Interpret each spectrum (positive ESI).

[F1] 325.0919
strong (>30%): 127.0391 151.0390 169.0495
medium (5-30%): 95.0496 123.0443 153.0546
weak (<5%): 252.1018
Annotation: Fragments with one fitting formula: 151.0390 C8H7O3+, 127.0391 C6H7O3+, 123.0443 C7H7O2+, 95.0496 C6H7O+. Observed at 1.2 min.

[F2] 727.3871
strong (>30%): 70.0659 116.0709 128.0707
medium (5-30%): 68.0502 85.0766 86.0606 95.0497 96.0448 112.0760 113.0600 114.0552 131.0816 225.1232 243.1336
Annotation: Fragments with one fitting formula: 131.0816 C5H11N2O2+, 128.0707 C6H10NO2+, 116.0709 C5H10NO2+, 114.0552 C5H8NO2+, 113.0600 C6H9O2+, 112.0760 C6H10NO+, 96.0448 C5H6NO+, 95.0497 C6H7O+, 86.0606 C4H8NO+, 85.0766 C4H9N2+, 70.0659 C4H8N+. Commonly read as 70.0659 (proline immonium), though other structures fit. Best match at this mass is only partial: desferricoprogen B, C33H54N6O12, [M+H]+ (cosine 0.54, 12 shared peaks). Observed at 1.2 min.

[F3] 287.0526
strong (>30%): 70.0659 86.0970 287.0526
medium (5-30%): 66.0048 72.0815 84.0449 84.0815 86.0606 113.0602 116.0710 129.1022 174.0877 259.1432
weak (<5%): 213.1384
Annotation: Fragments with one fitting formula: 129.1022 C6H13N2O+, 116.0710 C5H10NO2+, 113.0602 C6H9O2+, 86.0970 C5H12N+, 86.0606 C4H8NO+, 84.0815 C5H10N+, 84.0449 C4H6NO+, 72.0815 C4H10N+. Commonly read as 86.0970 (leucine or isoleucine immonium), 84.0815 (lysine or pipecolate immonium), 84.0449 (glutamate or glutamine fragment), though other structures fit. Observed at 1.2 min.

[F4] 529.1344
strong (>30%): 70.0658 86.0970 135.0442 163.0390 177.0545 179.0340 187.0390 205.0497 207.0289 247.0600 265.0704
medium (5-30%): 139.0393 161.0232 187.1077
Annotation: Fragments with one fitting formula: 139.0393 C7H7O3+, 86.0970 C5H12N+, 70.0658 C4H8N+. Commonly read as 86.0970 (leucine or isoleucine immonium), 70.0658 (proline immonium), though other structures fit. Observed at 1.1 min.

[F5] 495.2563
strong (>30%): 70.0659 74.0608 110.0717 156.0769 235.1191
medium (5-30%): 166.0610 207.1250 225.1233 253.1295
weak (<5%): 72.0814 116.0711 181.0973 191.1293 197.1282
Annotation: Fragments with one fitting formula: 156.0769 C6H10N3O2+, 110.0717 C5H8N3+, 74.0608 C3H8NO+. Commonly read as 110.0717 (histidine immonium), though other structures fit. Observed at 1.1 min.

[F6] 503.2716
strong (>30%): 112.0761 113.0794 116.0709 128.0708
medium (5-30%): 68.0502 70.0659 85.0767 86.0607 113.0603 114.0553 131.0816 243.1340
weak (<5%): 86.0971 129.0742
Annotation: Fragments with one fitting formula: 131.0816 C5H11N2O2+, 128.0708 C6H10NO2+, 116.0709 C5H10NO2+, 114.0553 C5H8NO2+, 113.0603 C6H9O2+, 112.0761 C6H10NO+, 86.0607 C4H8NO+, 85.0767 C4H9N2+. Observed at 1.3 min.

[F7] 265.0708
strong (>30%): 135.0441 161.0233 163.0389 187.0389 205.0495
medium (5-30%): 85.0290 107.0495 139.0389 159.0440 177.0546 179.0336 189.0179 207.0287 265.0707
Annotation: Fragments with one fitting formula: 107.0495 C7H7O+, 85.0290 C4H5O2+. Observed at 1.2 min.

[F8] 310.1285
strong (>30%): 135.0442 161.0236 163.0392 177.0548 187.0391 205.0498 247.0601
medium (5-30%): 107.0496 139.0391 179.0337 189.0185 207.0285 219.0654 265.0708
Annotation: Fragments with one fitting formula: 139.0391 C7H7O3+, 107.0496 C7H7O+. Observed at 1.1 min.

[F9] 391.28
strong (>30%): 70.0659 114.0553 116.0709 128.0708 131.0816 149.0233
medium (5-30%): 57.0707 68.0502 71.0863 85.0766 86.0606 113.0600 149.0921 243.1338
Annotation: Fragments with one fitting formula: 149.0921 C5H13N2O3+, 149.0233 C8H5O3+, 131.0816 C5H11N2O2+, 128.0708 C6H10NO2+, 116.0709 C5H10NO2+, 114.0553 C5H8NO2+, 113.0600 C6H9O2+, 86.0606 C4H8NO+, 85.0766 C4H9N2+, 71.0863 C5H11+, 70.0659 C4H8N+. Commonly read as 149.0233 (phthalate), 70.0659 (proline immonium), though other structures fit. Observed at 1.2 min.

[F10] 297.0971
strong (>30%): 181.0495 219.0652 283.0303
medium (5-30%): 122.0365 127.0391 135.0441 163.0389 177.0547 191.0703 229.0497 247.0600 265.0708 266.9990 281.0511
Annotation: Fragments with one fitting formula: 127.0391 C6H7O3+. Observed at 1.2 min.

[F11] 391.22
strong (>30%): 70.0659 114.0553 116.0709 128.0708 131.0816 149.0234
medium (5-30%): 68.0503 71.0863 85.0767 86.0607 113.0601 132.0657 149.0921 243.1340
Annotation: Fragments with one fitting formula: 149.0921 C5H13N2O3+, 149.0234 C8H5O3+, 132.0657 C5H10NO3+, 131.0816 C5H11N2O2+, 128.0708 C6H10NO2+, 116.0709 C5H10NO2+, 114.0553 C5H8NO2+, 113.0601 C6H9O2+, 86.0607 C4H8NO+, 85.0767 C4H9N2+. Commonly read as 149.0234 (phthalate), though other structures fit. Observed at 1.1 min.

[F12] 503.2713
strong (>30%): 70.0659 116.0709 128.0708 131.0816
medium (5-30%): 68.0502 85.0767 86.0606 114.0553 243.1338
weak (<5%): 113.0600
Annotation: Fragments with one fitting formula: 131.0816 C5H11N2O2+, 128.0708 C6H10NO2+, 116.0709 C5H10NO2+, 114.0553 C5H8NO2+, 86.0606 C4H8NO+, 85.0767 C4H9N2+, 70.0659 C4H8N+. Commonly read as 70.0659 (proline immonium), though other structures fit. Observed at 1.1 min.

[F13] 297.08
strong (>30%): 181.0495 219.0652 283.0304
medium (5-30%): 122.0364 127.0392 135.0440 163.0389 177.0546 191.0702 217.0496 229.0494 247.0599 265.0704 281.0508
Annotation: Fragments with one fitting formula: 127.0392 C6H7O3+. Observed at 1.2 min.

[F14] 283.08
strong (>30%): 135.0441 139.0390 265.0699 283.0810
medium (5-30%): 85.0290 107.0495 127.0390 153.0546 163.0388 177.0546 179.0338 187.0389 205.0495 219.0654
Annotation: Fragments with one fitting formula: 139.0390 C7H7O3+, 127.0390 C6H7O3+, 107.0495 C7H7O+, 85.0290 C4H5O2+. Observed at 1.2 min.

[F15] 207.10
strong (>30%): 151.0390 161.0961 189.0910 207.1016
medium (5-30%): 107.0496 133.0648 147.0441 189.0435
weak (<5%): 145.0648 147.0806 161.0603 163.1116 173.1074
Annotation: Fragments with one fitting formula: 161.0961 C11H13O+, 151.0390 C8H7O3+, 133.0648 C9H9O+, 107.0496 C7H7O+. Observed at 1.1 min.

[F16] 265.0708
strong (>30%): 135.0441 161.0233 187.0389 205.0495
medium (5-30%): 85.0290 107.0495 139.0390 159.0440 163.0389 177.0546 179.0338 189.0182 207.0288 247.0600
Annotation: Fragments with one fitting formula: 139.0390 C7H7O3+, 107.0495 C7H7O+, 85.0290 C4H5O2+. Observed at 1.2 min.

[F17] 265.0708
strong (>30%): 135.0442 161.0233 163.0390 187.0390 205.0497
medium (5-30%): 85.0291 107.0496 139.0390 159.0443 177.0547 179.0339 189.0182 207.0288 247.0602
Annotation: Fragments with one fitting formula: 139.0390 C7H7O3+, 107.0496 C7H7O+, 85.0291 C4H5O2+. Observed at 1.1 min.

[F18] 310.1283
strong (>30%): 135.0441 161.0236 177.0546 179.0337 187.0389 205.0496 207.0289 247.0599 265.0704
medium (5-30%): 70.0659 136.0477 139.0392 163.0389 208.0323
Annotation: Fragments with one fitting formula: 139.0392 C7H7O3+. Observed at 1.2 min.

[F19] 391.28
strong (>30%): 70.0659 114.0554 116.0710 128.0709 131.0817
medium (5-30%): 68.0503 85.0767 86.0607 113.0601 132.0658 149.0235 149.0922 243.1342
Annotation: Fragments with one fitting formula: 149.0922 C5H13N2O3+, 149.0235 C8H5O3+, 132.0658 C5H10NO3+, 131.0817 C5H11N2O2+, 128.0709 C6H10NO2+, 116.0710 C5H10NO2+, 114.0554 C5H8NO2+, 113.0601 C6H9O2+, 86.0607 C4H8NO+, 85.0767 C4H9N2+. Commonly read as 149.0235 (phthalate), though other structures fit. Observed at 1.2 min.

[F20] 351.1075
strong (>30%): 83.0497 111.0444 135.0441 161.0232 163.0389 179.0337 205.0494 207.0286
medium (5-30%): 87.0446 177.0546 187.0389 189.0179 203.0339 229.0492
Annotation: Fragments with one fitting formula: 111.0444 C6H7O2+, 87.0446 C4H7O2+, 83.0497 C5H7O+. Observed at 1.2 min.

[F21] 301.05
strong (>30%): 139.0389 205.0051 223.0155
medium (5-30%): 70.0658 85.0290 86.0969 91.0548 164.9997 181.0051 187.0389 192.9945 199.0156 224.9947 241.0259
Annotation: Likely calcium adduct ion: CaC13H13N2O4+. Observed at 1.1 min.

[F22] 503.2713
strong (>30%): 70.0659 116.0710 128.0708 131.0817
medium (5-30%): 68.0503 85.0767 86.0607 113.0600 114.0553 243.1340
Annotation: Fragments with one fitting formula: 131.0817 C5H11N2O2+, 128.0708 C6H10NO2+, 116.0710 C5H10NO2+, 114.0553 C5H8NO2+, 113.0600 C6H9O2+, 86.0607 C4H8NO+, 85.0767 C4H9N2+. Observed at 1.2 min.

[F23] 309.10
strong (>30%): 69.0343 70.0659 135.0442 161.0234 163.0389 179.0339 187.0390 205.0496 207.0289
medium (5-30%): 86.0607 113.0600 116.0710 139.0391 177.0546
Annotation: Reads as metal adduct ion. Observed at 1.2 min.

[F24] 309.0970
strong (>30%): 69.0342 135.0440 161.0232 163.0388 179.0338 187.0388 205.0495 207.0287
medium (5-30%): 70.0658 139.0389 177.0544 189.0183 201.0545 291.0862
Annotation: Fragments with one fitting formula: 70.0658 C4H8N+, 69.0342 C4H5O+. Commonly read as 70.0658 (proline immonium), though other structures fit. Observed at 1.2 min.

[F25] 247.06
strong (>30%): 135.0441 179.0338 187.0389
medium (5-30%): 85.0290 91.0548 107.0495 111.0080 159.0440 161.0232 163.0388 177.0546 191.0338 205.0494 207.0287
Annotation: Fragments with one fitting formula: 111.0080 C5H3O3+, 107.0495 C7H7O+, 91.0548 C7H7+, 85.0290 C4H5O2+. Observed at 1.2 min.

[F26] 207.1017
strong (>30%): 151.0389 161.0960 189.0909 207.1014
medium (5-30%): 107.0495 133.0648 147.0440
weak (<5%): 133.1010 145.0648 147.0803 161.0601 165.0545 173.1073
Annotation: Fragments with one fitting formula: 133.0648 C9H9O+, 107.0495 C7H7O+. Observed at 1.2 min.

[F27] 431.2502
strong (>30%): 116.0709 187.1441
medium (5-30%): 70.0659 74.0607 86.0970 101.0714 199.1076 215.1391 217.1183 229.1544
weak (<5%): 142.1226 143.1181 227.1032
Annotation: Fragments with one fitting formula: 116.0709 C5H10NO2+, 101.0714 C4H9N2O+, 86.0970 C5H12N+, 74.0607 C3H8NO+. Commonly read as 86.0970 (leucine or isoleucine immonium), though other structures fit. Observed at 1.2 min.

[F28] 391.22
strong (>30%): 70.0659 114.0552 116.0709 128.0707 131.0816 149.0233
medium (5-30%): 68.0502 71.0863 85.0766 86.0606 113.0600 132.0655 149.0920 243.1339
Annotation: Fragments with one fitting formula: 149.0233 C8H5O3+, 132.0655 C5H10NO3+, 131.0816 C5H11N2O2+, 128.0707 C6H10NO2+, 116.0709 C5H10NO2+, 114.0552 C5H8NO2+, 113.0600 C6H9O2+, 86.0606 C4H8NO+, 85.0766 C4H9N2+, 70.0659 C4H8N+. Commonly read as 149.0233 (phthalate), 70.0659 (proline immonium), though other structures fit. Observed at 1.2 min.

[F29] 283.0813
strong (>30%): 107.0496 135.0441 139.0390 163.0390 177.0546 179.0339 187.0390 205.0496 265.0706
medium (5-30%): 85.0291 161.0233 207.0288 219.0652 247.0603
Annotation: Fragments with one fitting formula: 139.0390 C7H7O3+, 107.0496 C7H7O+, 85.0291 C4H5O2+. Observed at 1.1 min.

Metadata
Organism or sample type: Penicillium sp.
MS platform: Q-Exactive Plus
Preparation in this study: Q-Exactive Plus, data-dependent MS2, positive mode.
Method: Q-Exactive Plus, ddMS2, positive mode
Medium: potato dextrose broth, SPE-depleted
Project: Penicillium sp SPE DepletedMedia
MassIVE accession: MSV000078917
